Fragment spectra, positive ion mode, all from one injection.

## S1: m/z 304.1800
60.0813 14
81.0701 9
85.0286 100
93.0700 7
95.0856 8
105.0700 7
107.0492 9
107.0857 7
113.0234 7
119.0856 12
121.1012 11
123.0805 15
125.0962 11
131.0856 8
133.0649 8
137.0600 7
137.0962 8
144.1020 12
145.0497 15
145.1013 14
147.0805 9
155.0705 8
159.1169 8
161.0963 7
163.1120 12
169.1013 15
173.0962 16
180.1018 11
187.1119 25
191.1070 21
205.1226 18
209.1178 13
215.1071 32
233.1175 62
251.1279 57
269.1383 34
By mass alone: 169.1013 C13H13+, 159.1169 C12H15+, 145.1013 C11H13+, 131.0856 C10H11+, 121.1012 C9H13+, 119.0856 C9H11+, 107.0857 C8H11+, 105.0700 C8H9+, 95.0856 C7H11+, 93.0700 C7H9+, 85.0286 C4H5O2+, 81.0701 C6H9+, 60.0813 C3H10N+. No formula scored well. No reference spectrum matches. Retention 2.6 min.

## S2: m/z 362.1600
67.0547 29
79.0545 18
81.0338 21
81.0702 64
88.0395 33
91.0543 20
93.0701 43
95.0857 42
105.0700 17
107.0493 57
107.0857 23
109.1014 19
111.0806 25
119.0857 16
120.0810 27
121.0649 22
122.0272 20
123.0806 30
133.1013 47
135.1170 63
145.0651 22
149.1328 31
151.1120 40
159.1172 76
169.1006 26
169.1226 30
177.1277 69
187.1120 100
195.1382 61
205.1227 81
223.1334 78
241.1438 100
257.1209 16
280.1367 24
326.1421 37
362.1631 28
Best ion formula, uncertain: C19H24NO6+. Retention 2.7 min.
Peaks: 362.1631 = C19H24NO6+ precursor; 241.1438 = C13H21O4+; 223.1334 = C13H19O3+; 205.1227 = C13H17O2+; 195.1382 = C12H19O2+; 187.1120 = C13H15O+; 177.1277 = C12H17O+; 169.1226 = C10H17O2+; 169.1006 = C13H13+; 159.1172 = C12H15+; 151.1120 = C10H15O+; 149.1328 = C11H17+; 145.0651 = C10H9O+; 135.1170 = C10H15+; 133.1013 = C10H13+; 123.0806 = C8H11O+; 121.0649 = C8H9O+; 120.0810 = C8H10N+; 119.0857 = C9H11+; 111.0806 = C7H11O+; 109.1014 = C8H13+; 107.0857 = C8H11+; 107.0493 = C7H7O+; 105.0700 = C8H9+; 95.0857 = C7H11+; 93.0701 = C7H9+; 91.0543 = C7H7+; 88.0395 = C3H6NO2+; 81.0702 = C6H9+; 81.0338 = C5H5O+; 79.0545 = C6H7+; 67.0547 = C5H7+

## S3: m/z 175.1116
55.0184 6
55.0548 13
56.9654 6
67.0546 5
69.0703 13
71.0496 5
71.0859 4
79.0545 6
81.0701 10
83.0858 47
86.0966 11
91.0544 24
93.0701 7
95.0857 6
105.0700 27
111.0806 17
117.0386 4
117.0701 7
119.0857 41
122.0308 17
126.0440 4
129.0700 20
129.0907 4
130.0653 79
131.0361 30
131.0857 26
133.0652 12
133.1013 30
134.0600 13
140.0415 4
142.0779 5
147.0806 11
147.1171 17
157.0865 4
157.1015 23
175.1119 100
Precursor loses H2O to 157.1015, CO to 147.1171, C2H2O to 133.1013, C2H6O to 129.0700. By mass alone: 157.1015 C12H13+, 147.1171 C11H15+, 133.1013 C10H13+, 131.0857 C10H11+, 130.0653 C9H8N+, 129.0700 C10H9+, 119.0857 C9H11+, 117.0701 C9H9+, 105.0700 C8H9+, 95.0857 C7H11+, 93.0701 C7H9+, 91.0544 C7H7+, 83.0858 C6H11+, 81.0701 C6H9+, 79.0545 C6H7+, 71.0859 C5H11+, 71.0496 C4H7O+, 69.0703 C5H9+, 67.0546 C5H7+, 55.0548 C4H7+, 55.0184 C3H3O+. No formula scored well. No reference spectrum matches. Retention 2.6 min.

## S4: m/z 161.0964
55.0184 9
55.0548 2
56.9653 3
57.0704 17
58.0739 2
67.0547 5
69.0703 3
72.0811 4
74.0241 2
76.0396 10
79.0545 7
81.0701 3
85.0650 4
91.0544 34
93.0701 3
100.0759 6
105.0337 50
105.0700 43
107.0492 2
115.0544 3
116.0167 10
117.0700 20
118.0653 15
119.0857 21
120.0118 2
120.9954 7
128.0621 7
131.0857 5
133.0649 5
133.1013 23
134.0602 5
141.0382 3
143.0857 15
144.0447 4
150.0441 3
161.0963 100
Best ion formula, uncertain: C11H13O+. This scan alone may not settle the call. Retention 2.7 min.
Peaks: 161.0963 = C11H13O+ precursor; 143.0857 = C11H11+ loss of H2O; 133.1013 = C10H13+ loss of CO; 133.0649 = C9H9O+ loss of C2H4; 131.0857 = C10H11+ loss of CH2O; 128.0621 = C10H8+•; 119.0857 = C9H11+ loss of C2H2O; 117.0700 = C9H9+ loss of C2H4O; 115.0544 = C9H7+ loss of C2H6O; 107.0492 = C7H7O+ loss of C4H6; 105.0700 = C8H9+ loss of C3H4O; 105.0337 = C7H5O+ loss of C4H8; 93.0701 = C7H9+ loss of C4H4O; 91.0544 = C7H7+ loss of C4H6O; 85.0650 = C5H9O+ loss of C6H4; 81.0701 = C6H9+ loss of C5H4O; 79.0545 = C6H7+ loss of C5H6O; 69.0703 = C5H9+ loss of C6H4O; 67.0547 = C5H7+ loss of C6H6O; 57.0704 = C4H9+; 55.0548 = C4H7+; 55.0184 = C3H3O+

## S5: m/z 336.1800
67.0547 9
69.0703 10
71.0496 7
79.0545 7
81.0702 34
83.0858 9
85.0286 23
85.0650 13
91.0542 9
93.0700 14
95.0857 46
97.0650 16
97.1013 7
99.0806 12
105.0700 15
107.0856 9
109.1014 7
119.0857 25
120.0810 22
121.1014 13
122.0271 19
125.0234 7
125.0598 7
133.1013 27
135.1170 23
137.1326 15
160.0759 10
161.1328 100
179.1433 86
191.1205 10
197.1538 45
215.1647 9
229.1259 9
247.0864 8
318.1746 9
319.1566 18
Best ion formula, uncertain: C18H26NO5+. This ion alone may not settle the call. Retention 2.7 min.
Peaks: 215.1647 = C12H23O3+; 197.1538 = C12H21O2+; 179.1433 = C12H19O+; 161.1328 = C12H17+; 160.0759 = C10H10NO+; 137.1326 = C10H17+; 135.1170 = C10H15+; 133.1013 = C10H13+; 125.0598 = C7H9O2+; 125.0234 = C6H5O3+; 121.1014 = C9H13+; 120.0810 = C8H10N+; 119.0857 = C9H11+; 109.1014 = C8H13+; 107.0856 = C8H11+; 105.0700 = C8H9+; 99.0806 = C6H11O+; 97.1013 = C7H13+; 97.0650 = C6H9O+; 95.0857 = C7H11+; 93.0700 = C7H9+; 91.0542 = C7H7+; 85.0650 = C5H9O+; 85.0286 = C4H5O2+; 83.0858 = C6H11+; 81.0702 = C6H9+; 79.0545 = C6H7+; 71.0496 = C4H7O+; 69.0703 = C5H9+; 67.0547 = C5H7+

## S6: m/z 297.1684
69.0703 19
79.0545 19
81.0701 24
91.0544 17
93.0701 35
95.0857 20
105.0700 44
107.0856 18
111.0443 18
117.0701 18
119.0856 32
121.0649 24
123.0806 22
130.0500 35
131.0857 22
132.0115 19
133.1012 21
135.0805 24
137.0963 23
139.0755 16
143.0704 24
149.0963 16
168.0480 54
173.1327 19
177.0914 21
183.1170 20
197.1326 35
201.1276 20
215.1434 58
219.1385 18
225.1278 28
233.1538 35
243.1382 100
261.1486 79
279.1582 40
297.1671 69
Precursor loses H2O to 279.1582, 2 H2O to 261.1486, 3 H2O to 243.1382. By mass alone: 173.1327 C13H17+, 133.1012 C10H13+, 131.0857 C10H11+, 119.0856 C9H11+, 117.0701 C9H9+, 107.0856 C8H11+, 105.0700 C8H9+, 95.0857 C7H11+, 93.0701 C7H9+, 91.0544 C7H7+, 81.0701 C6H9+, 79.0545 C6H7+, 69.0703 C5H9+. No formula scored well. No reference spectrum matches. Retention 2.7 min.

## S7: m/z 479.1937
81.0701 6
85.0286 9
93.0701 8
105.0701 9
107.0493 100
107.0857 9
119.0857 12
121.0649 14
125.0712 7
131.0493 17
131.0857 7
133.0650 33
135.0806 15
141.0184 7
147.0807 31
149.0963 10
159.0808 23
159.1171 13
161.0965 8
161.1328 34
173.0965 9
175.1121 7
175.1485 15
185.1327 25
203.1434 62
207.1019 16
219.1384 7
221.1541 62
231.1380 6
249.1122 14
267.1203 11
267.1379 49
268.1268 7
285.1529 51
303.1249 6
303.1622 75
Precursor loses C6H8O6 to 303.1622. By mass alone: 161.1328 C12H17+, 159.1171 C12H15+, 131.0857 C10H11+, 119.0857 C9H11+, 107.0857 C8H11+, 105.0701 C8H9+, 93.0701 C7H9+, 85.0286 C4H5O2+, 81.0701 C6H9+. Candidate ion formulas, none certain: C21H35O10S+, score 0.18. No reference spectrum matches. Retention 2.6 min.

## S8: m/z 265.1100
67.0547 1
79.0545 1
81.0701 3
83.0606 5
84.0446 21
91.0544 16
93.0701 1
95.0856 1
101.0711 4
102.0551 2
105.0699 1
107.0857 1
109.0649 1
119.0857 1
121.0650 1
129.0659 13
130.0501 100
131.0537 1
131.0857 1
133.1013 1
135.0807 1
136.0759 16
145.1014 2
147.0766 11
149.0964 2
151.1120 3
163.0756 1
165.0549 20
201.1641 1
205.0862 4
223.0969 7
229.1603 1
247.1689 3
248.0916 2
By mass alone: 91.0544 C7H7+, 84.0446 C4H6NO+. No formula scored well. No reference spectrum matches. Retention 2.7 min.

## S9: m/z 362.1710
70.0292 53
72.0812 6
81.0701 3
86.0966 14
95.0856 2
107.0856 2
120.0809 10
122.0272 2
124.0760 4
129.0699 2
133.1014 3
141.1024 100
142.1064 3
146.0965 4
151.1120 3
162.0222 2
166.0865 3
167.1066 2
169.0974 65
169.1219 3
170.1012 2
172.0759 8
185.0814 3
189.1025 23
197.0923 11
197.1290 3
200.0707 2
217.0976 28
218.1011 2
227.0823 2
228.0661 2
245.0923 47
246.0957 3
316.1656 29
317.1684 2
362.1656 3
Composition C18H24N3O5+; not identified further. Class: Carboxylic acids and derivatives. This scan alone may not settle the call. Retention 2.5 min.
Peaks: 316.1656 = C17H22N3O3+ loss of CH2O2; 245.0923 = C13H13N2O3+; 217.0976 = C12H13N2O2+; 197.0923 = C9H13N2O3+; 189.1025 = C11H13N2O+; 172.0759 = C11H10NO+; 169.0974 = C8H13N2O2+; 146.0965 = C10H12N+; 141.1024 = C7H13N2O+; 120.0809 = C8H10N+; 86.0966 = C5H12N+; 72.0812 = C4H10N+; 70.0292 = C3H4NO+
Candidates for C18H23N3O5 [M+H]+, with the chance of each: 12% CC(C)C1N=C(O)C(CC(=O)NC(Cc2ccccc2)C(=O)O)N=C1O (in silico); 88% something else

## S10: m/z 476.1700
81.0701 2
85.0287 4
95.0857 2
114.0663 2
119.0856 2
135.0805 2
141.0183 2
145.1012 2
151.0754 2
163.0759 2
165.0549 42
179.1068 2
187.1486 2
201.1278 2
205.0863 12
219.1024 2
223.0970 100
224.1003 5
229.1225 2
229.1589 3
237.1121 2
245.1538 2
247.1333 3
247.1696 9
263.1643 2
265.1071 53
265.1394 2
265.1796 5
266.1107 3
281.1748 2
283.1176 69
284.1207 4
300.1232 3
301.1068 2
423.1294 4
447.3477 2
Candidate ion formulas, none certain: C19H30N3O9S+, score 0.10. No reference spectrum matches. Retention 2.7 min.

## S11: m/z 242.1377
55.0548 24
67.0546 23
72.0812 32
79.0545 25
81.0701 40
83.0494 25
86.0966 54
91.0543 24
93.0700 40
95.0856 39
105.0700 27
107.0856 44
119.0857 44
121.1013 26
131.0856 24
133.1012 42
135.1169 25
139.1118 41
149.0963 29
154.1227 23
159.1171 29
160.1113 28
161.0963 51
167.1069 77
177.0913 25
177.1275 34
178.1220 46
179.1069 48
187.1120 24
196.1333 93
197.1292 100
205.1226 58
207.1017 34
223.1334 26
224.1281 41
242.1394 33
Best ion formula, uncertain: C12H20NO4+. Retention 2.6 min.
Peaks: 242.1394 = C12H20NO4+ precursor; 224.1281 = C12H18NO3+ loss of H2O; 207.1017 = C12H15O3+ loss of H2O + NH3; 196.1333 = C11H18NO2+ loss of CH2O2; 179.1069 = C11H15O2+ loss of CH5NO2; 178.1220 = C11H16NO+ loss of CH2O2 + H2O; 177.0913 = C11H13O2+ loss of CH7NO2; 167.1069 = C10H15O2+ loss of C2H5NO2; 161.0963 = C11H13O+ loss of CH7NO3; 154.1227 = C9H16NO+ loss of C3H4O3; 149.0963 = C10H13O+ loss of C2H7NO3; 139.1118 = C9H15O+; 135.1169 = C10H15+; 133.1012 = C10H13+; 131.0856 = C10H11+; 121.1013 = C9H13+; 119.0857 = C9H11+; 107.0856 = C8H11+; 105.0700 = C8H9+; 95.0856 = C7H11+; 93.0700 = C7H9+; 91.0543 = C7H7+; 86.0966 = C5H12N+; 83.0494 = C5H7O+; 81.0701 = C6H9+; 79.0545 = C6H7+; 72.0812 = C4H10N+; 67.0546 = C5H7+; 55.0548 = C4H7+

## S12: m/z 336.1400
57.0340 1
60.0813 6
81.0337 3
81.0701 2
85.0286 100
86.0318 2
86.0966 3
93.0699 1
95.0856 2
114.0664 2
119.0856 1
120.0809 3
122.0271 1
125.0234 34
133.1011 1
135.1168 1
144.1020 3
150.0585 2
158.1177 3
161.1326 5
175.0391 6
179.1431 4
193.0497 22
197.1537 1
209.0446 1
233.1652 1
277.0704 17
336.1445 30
By mass alone: 85.0286 C4H5O2+, 60.0813 C3H10N+. No formula scored well. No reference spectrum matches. Retention 2.6 min.

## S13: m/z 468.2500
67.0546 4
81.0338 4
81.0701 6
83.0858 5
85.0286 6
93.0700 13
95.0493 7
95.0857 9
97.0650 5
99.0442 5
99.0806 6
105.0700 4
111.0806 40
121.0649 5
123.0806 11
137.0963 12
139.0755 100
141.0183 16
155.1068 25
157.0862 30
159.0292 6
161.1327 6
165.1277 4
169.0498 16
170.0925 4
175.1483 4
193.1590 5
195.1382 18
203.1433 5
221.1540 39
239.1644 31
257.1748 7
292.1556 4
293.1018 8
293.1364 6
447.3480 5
Candidate ion formulas, none certain: C26H34N3O5+, score 0.57. Top candidate: [M+H]+ of C26H33N3O5. If C26H34N3O5+: fragments: 292.1556 C16H22NO4+, 257.1748 C14H25O4+, 239.1644 C14H23O3+, 221.1540 C14H21O2+, 203.1433 C14H19O+, 195.1382 C12H19O2+, 193.1590 C13H21O+, 175.1483 C13H19+, 170.0925 C7H12N3O2+, 169.0498 C8H9O4+, 161.1327 C12H17+, 159.0292 C6H7O5+, 157.0862 C8H13O3+, 155.1068 C9H15O2+, 141.0183 C6H5O4+, 139.0755 C8H11O2+, 137.0963 C9H13O+, 123.0806 C8H11O+, 121.0649 C8H9O+, 111.0806 C7H11O+, 99.0806 C6H11O+, 99.0442 C5H7O2+, 97.0650 C6H9O+, 95.0857 C7H11+, 95.0493 C6H7O+, 93.0700 C7H9+, 85.0286 C4H5O2+, 83.0858 C6H11+, 81.0701 C6H9+, 81.0338 C5H5O+, 67.0546 C5H7+. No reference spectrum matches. Retention 2.7 min.

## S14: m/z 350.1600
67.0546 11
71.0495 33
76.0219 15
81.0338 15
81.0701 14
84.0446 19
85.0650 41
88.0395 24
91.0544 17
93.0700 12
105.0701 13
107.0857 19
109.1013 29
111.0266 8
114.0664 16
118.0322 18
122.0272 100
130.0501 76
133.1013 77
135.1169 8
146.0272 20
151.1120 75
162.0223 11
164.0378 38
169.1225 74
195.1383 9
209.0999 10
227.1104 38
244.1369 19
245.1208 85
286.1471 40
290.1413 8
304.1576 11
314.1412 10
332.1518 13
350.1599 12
Best ion formula, uncertain: C18H24NO6+. This scan alone may not settle the call. Retention 2.7 min.
Peaks: 350.1599 = C18H24NO6+ precursor; 195.1383 = C12H19O2+; 169.1225 = C10H17O2+; 151.1120 = C10H15O+; 135.1169 = C10H15+; 133.1013 = C10H13+; 109.1013 = C8H13+; 107.0857 = C8H11+; 105.0701 = C8H9+; 93.0700 = C7H9+; 91.0544 = C7H7+; 85.0650 = C5H9O+; 81.0701 = C6H9+; 81.0338 = C5H5O+; 71.0495 = C4H7O+; 67.0546 = C5H7+

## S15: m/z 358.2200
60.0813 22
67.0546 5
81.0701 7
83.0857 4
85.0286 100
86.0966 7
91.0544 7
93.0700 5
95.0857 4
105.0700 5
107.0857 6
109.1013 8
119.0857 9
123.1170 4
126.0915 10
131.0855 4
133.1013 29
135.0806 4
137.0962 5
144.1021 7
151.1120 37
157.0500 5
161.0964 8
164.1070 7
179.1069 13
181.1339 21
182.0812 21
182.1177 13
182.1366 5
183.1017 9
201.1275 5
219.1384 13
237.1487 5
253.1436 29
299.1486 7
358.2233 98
Likely the lipid CAR 11:2;O2 (C18H31NO6, [M+H]+). Retention 2.7 min.
Peaks: 358.2233 = C18H32NO6+ precursor; 299.1486 = C15H23O6+ loss of C3H9N; 253.1436 = C14H21O4+; 237.1487 = C14H21O3+; 183.1017 = C10H15O3+; 182.1177 = C10H16NO2+; 182.0812 = C9H12NO3+; 179.1069 = C11H15O2+; 164.1070 = C10H14NO+; 161.0964 = C11H13O+; 157.0500 = C7H9O4+; 151.1120 = C10H15O+; 144.1021 = C7H14NO2+; 137.0962 = C9H13O+; 135.0806 = C9H11O+; 133.1013 = C10H13+; 126.0915 = C7H12NO+; 123.1170 = C9H15+; 119.0857 = C9H11+; 109.1013 = C8H13+; 107.0857 = C8H11+; 105.0700 = C8H9+; 95.0857 = C7H11+; 93.0700 = C7H9+; 91.0544 = C7H7+; 86.0966 = C5H12N+; 85.0286 = C4H5O2+; 81.0701 = C6H9+; 67.0546 = C5H7+; 60.0813 = C3H10N+

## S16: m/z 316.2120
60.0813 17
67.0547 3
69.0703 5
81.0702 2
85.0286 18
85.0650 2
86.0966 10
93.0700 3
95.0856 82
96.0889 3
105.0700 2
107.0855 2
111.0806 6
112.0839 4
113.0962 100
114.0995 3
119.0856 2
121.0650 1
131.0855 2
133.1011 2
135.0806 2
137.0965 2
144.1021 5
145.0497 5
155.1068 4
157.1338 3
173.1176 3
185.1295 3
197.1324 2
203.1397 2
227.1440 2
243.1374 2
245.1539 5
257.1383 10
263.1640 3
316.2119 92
C16H30NO5+; most likely C16H29NO5 as [M+H]+. No structure assigned. Retention 2.6 min.
Peaks: 316.2119 = C16H30NO5+ precursor; 257.1383 = C13H21O5+ loss of C3H9N; 245.1539 = C16H21O2+ loss of H9NO3; 155.1068 = C9H15O2+; 145.0497 = C6H9O4+; 144.1021 = C7H14NO2+; 113.0962 = C7H13O+; 111.0806 = C7H11O+; 95.0856 = C7H11+; 86.0966 = C5H12N+; 85.0286 = C4H5O2+; 69.0703 = C5H9+; 60.0813 = C3H10N+

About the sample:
Organism: Homo sapiens
MS platform: Q Exactive
Preparation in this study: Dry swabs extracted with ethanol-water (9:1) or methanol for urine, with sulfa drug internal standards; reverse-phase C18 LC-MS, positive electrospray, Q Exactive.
Run details: clinical group: healthy; method: C18 positive ESI, Q Exactive; extract: methanol; material: urine
Study: Amerindians UrbanizationGradient
Accession: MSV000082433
